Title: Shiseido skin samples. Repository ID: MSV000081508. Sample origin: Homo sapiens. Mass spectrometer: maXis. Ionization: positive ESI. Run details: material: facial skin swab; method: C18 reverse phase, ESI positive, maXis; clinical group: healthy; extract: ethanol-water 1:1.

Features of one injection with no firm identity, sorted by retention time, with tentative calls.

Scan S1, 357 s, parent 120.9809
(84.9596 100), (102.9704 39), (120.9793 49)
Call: Likely calcium adduct ion: CaCH5O4+. This scan alone may not settle the call.

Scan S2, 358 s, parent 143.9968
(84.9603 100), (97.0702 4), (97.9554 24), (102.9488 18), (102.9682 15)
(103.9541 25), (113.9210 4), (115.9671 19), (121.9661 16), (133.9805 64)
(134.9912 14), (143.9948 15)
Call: Reads as inorganic or metal-containing ion. This scan alone may not settle the call.

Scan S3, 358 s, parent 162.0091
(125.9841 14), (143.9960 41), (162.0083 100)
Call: Reads as inorganic or metal-containing ion. This scan alone may not settle the call.

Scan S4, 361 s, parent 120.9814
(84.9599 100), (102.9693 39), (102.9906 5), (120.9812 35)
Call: Likely calcium adduct ion: CaCH5O4+. This scan alone may not settle the call.

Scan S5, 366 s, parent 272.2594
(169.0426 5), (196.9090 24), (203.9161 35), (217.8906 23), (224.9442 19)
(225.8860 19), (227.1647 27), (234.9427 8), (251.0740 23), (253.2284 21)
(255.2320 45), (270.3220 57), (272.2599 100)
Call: Ion formula probably C16H34NO2+. Much of the strong signal is not assigned to this ion.

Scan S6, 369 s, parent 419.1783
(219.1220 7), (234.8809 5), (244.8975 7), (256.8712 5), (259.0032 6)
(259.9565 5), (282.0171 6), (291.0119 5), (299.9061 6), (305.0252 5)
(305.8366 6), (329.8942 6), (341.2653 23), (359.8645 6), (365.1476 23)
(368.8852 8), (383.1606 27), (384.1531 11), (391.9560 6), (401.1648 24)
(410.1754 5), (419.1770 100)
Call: Mass differences fit H2O to 401.1648, 2 H2O to 383.1606, 3 H2O to 365.1476. Ranked ion formulas (unconfirmed): C16H27N4O9+ (score 0.25, explains 30%); C19H28N2NaO7+ (score 0.16, explains 30%).

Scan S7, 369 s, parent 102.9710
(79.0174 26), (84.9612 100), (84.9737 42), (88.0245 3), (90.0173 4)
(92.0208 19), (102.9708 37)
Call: Reads as inorganic or metal-containing ion. This scan alone may not settle the call.

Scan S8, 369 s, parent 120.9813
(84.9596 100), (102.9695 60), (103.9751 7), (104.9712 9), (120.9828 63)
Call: Likely calcium adduct ion: CaCH5O4+. This scan alone may not settle the call.
